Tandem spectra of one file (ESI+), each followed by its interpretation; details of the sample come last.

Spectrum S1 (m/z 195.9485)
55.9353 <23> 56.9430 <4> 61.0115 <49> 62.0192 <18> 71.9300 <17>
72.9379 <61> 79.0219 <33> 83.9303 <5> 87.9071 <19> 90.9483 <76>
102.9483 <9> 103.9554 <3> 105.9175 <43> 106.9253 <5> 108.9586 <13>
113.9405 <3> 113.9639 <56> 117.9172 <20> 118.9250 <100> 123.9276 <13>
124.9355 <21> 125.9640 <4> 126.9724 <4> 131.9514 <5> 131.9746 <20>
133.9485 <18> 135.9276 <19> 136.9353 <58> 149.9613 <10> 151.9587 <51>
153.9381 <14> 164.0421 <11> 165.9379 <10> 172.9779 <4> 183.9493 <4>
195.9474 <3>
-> Likely inorganic or metal-containing ion. Estimated probability 0.80. Eluted at 3.9 min.

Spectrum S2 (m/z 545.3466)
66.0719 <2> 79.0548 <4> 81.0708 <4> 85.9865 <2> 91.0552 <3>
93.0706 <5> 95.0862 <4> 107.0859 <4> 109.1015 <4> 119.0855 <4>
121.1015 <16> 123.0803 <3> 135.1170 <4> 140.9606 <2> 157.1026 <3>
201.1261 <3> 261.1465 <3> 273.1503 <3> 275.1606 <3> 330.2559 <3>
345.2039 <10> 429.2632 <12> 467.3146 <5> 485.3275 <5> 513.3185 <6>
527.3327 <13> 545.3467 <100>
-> Tentative composition C32H49O7+. A better scan would help confirm this. Estimated probability 0.77. Eluted at 3.9 min.
Assigned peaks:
79.0548 C6H7+
81.0708 C6H9+
91.0552 C7H7+
93.0706 C7H9+
95.0862 C7H11+
107.0859 C8H11+
109.1015 C8H13+
119.0855 C9H11+
123.0803 C8H11O+
135.1170 C10H15+
157.1026 C12H13+
273.1503 C17H21O3+
330.2559 C22H34O2+•
485.3275 C30H45O5+
545.3467 C32H49O7+ (precursor)

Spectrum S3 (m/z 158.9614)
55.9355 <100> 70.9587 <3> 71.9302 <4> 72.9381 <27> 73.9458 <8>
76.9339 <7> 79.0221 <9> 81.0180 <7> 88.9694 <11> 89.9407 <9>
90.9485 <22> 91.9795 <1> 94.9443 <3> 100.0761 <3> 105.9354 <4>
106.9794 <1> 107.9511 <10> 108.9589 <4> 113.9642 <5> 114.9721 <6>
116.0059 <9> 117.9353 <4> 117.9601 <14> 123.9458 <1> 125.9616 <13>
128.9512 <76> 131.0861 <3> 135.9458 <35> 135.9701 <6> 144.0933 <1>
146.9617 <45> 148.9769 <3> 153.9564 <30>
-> Likely inorganic or metal-containing ion. Estimated probability 0.80. Eluted at 3.9 min.

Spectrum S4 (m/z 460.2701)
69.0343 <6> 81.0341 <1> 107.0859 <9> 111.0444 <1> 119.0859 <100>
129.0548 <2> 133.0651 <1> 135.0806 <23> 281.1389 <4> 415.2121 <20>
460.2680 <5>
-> Tentative composition C26H38NO6+. A better scan would help confirm this. Estimated probability 0.77. Eluted at 3.9 min.
Assigned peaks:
69.0343 C4H5O+
107.0859 C8H11+
119.0859 C9H11+
135.0806 C9H11O+
281.1389 C15H21O5+
415.2121 C24H31O6+
460.2680 C26H38NO6+ (precursor)

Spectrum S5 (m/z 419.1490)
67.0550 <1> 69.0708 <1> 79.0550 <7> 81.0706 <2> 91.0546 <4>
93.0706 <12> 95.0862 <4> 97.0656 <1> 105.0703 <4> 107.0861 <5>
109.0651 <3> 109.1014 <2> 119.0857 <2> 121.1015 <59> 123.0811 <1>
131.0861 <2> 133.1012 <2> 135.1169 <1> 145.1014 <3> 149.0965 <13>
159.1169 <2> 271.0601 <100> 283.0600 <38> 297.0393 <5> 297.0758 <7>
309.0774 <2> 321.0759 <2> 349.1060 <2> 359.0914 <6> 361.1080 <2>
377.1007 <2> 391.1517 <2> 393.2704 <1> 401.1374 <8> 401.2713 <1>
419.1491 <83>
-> Composition C25H23O6+; not identified further. Eluted at 3.9 min.

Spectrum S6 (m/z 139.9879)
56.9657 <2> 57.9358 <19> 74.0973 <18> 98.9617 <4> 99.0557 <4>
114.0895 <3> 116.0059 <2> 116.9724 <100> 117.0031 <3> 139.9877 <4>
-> Likely inorganic or metal-containing ion. A better scan would help confirm this. Estimated probability 0.78. Eluted at 4.0 min.

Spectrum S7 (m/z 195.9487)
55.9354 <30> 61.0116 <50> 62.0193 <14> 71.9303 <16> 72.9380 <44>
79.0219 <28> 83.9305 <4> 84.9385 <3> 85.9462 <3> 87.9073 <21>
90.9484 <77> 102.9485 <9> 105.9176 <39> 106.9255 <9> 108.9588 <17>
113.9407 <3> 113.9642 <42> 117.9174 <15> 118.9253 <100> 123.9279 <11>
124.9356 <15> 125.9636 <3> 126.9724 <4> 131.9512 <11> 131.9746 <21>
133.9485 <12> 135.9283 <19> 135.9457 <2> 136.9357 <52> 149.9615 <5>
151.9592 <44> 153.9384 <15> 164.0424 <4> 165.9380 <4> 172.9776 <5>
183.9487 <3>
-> Likely inorganic or metal-containing ion. Estimated probability 0.80. Eluted at 4.0 min.

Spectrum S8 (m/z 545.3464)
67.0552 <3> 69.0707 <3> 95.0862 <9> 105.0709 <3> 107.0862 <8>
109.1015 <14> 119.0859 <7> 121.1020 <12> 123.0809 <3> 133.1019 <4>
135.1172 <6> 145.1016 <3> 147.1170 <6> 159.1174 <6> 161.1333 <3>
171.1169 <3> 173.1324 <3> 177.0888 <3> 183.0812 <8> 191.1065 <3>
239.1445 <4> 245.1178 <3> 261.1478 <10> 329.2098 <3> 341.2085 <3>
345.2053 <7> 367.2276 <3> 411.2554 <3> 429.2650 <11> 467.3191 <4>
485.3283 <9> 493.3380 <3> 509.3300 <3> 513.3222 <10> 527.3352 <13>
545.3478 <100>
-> Tentative composition C32H49O7+. A better scan would help confirm this. Estimated probability 0.72. Eluted at 4.0 min.
Assigned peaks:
67.0552 C5H7+
69.0707 C5H9+
95.0862 C7H11+
105.0709 C8H9+
107.0862 C8H11+
109.1015 C8H13+
119.0859 C9H11+
123.0809 C8H11O+
135.1172 C10H15+
145.1016 C11H13+
147.1170 C11H15+
159.1174 C12H15+
161.1333 C12H17+
171.1169 C13H15+
173.1324 C13H17+
183.0812 C13H11O+
239.1445 C17H19O+
245.1178 C15H17O3+
367.2276 C24H31O3+
411.2554 C26H35O4+
429.2650 C26H37O5+
467.3191 C30H43O4+
485.3283 C30H45O5+
509.3300 C32H45O5+
513.3222 C31H45O6+
545.3478 C32H49O7+ (precursor)

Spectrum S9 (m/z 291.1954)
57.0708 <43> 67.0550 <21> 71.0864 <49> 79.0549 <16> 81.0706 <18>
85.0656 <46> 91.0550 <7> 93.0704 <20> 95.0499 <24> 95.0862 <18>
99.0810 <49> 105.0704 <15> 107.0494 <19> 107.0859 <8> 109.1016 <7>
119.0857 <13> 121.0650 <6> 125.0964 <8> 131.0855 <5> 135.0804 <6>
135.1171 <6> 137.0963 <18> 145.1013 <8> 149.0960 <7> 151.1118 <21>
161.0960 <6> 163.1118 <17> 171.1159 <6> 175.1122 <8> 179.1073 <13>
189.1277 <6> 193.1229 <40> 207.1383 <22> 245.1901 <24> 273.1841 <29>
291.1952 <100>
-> A weak lead: FA 18:4;O2, C18H28O4, [M+H-H2O]+. Estimated probability 0.51. Eluted at 4.0 min.
Assigned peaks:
57.0708 C4H9+
67.0550 C5H7+
71.0864 C5H11+
79.0549 C6H7+
81.0706 C6H9+
85.0656 C5H9O+
91.0550 C7H7+
93.0704 C7H9+
95.0499 C6H7O+
95.0862 C7H11+
99.0810 C6H11O+
105.0704 C8H9+
107.0494 C7H7O+
107.0859 C8H11+
109.1016 C8H13+
119.0857 C9H11+
121.0650 C8H9O+
125.0964 C8H13O+
131.0855 C10H11+
135.0804 C9H11O+
135.1171 C10H15+
137.0963 C9H13O+
145.1013 C11H13+
149.0960 C10H13O+
151.1118 C10H15O+
161.0960 C11H13O+
163.1118 C11H15O+
175.1122 C12H15O+
179.1073 C11H15O2+
189.1277 C13H17O+
193.1229 C12H17O2+
207.1383 C13H19O2+
245.1901 C17H25O+
291.1952 C18H27O3+ (precursor)

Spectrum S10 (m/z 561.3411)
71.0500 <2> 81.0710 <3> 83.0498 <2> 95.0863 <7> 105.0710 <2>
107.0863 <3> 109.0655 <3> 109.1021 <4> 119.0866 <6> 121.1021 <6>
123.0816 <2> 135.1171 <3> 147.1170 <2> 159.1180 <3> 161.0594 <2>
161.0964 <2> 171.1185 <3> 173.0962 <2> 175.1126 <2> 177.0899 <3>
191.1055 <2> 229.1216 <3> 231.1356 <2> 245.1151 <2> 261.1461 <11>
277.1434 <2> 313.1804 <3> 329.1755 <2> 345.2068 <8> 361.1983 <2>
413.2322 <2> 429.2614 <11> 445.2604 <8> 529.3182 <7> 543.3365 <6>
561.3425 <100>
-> Tentative composition C30H50NaO8+. A better scan would help confirm this. Estimated probability 0.81. Eluted at 4.0 min.
Assigned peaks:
71.0500 C4H7O+
81.0710 C6H9+
83.0498 C5H7O+
95.0863 C7H11+
105.0710 C8H9+
107.0863 C8H11+
109.0655 C7H9O+
109.1021 C8H13+
119.0866 C9H11+
123.0816 C8H11O+
135.1171 C10H15+
147.1170 C11H15+
159.1180 C12H15+
161.0594 C10H9O2+
161.0964 C11H13O+
171.1185 C13H15+
173.0962 C12H13O+
175.1126 C12H15O+
177.0899 C9H14NaO2+
191.1055 C10H16NaO2+
229.1216 C13H18NaO2+
231.1356 C13H20NaO2+
245.1151 C13H18NaO3+
345.2068 C21H29O4+
413.2322 C23H34NaO5+
561.3425 C30H50NaO8+ (precursor)

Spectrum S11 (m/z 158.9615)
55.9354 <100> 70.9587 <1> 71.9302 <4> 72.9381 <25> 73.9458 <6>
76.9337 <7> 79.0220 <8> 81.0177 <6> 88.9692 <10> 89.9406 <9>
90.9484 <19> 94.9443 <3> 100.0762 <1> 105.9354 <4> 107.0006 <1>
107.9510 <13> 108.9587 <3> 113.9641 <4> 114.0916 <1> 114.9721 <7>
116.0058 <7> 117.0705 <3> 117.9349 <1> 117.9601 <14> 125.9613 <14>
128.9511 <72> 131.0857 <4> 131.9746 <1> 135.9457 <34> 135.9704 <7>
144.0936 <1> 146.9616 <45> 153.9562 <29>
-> Likely inorganic or metal-containing ion. Estimated probability 0.80. Eluted at 4.0 min.

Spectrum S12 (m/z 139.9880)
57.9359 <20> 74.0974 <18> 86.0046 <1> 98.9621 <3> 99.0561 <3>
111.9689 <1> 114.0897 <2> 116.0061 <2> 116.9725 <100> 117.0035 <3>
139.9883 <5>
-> Likely inorganic or metal-containing ion. A better scan would help confirm this. Estimated probability 0.78. Eluted at 4.0 min.

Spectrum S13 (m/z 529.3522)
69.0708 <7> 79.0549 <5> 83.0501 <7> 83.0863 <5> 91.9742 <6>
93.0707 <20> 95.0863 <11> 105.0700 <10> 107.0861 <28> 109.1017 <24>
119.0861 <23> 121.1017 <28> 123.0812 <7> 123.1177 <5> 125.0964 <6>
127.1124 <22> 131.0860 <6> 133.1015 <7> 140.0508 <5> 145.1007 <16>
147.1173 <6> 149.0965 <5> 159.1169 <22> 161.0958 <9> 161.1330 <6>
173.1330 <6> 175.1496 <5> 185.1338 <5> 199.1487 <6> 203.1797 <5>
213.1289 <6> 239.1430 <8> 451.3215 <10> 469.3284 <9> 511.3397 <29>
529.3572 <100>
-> Composition C32H49O6+; not identified further. Estimated probability 1.00. Eluted at 4.0 min.
Assigned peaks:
69.0708 C5H9+
79.0549 C6H7+
83.0501 C5H7O+
83.0863 C6H11+
93.0707 C7H9+
95.0863 C7H11+
105.0700 C8H9+
107.0861 C8H11+
109.1017 C8H13+
119.0861 C9H11+
123.0812 C8H11O+
123.1177 C9H15+
125.0964 C8H13O+
127.1124 C8H15O+
131.0860 C10H11+
147.1173 C11H15+
149.0965 C10H13O+
159.1169 C12H15+
161.1330 C12H17+
173.1330 C13H17+
175.1496 C13H19+
185.1338 C14H17+
199.1487 C15H19+
203.1797 C15H23+
213.1289 C15H17O+
451.3215 C30H43O3+
529.3572 C32H49O6+ (precursor)

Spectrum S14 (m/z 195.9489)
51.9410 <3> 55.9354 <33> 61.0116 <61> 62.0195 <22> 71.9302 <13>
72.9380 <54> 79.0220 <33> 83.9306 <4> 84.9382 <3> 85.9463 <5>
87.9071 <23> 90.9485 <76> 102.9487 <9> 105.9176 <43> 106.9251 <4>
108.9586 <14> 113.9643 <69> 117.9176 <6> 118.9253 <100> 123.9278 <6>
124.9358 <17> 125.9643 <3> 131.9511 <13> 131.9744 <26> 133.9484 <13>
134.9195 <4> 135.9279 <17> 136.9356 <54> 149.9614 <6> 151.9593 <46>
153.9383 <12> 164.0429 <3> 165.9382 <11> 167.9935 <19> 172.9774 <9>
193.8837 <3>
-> Likely inorganic or metal-containing ion. Estimated probability 0.80. Eluted at 4.0 min.

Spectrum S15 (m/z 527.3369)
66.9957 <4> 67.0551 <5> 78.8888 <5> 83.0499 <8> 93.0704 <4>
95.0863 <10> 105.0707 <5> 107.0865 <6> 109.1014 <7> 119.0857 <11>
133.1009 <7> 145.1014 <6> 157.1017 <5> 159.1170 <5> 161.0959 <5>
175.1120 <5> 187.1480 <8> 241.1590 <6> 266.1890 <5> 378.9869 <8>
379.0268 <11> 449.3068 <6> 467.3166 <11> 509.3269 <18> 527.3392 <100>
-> Tentative composition C32H47O6+. Estimated probability 0.87. Eluted at 4.0 min.
Assigned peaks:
67.0551 C5H7+
83.0499 C5H7O+
93.0704 C7H9+
95.0863 C7H11+
105.0707 C8H9+
107.0865 C8H11+
109.1014 C8H13+
119.0857 C9H11+
145.1014 C11H13+
157.1017 C12H13+
159.1170 C12H15+
161.0959 C11H13O+
175.1120 C12H15O+
187.1480 C14H19+
241.1590 C17H21O+
266.1890 C16H26O3+•
449.3068 C30H41O3+
467.3166 C30H43O4+
509.3269 C32H45O5+
527.3392 C32H47O6+ (precursor)

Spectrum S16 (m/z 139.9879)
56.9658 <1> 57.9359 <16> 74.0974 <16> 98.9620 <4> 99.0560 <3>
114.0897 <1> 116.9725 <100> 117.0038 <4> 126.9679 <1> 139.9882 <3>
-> Likely inorganic or metal-containing ion. A better scan would help confirm this. Estimated probability 0.78. Eluted at 4.0 min.

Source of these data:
Source: Ficus racemosa
MS platform: Q Exactive
Study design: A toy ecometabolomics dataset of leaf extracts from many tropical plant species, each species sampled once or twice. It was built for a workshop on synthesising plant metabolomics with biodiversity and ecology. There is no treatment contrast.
Material: leaves
Method: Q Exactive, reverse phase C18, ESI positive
Extract: ethyl acetate (100%)
Dataset: sdiv ecometabolomics toydataset
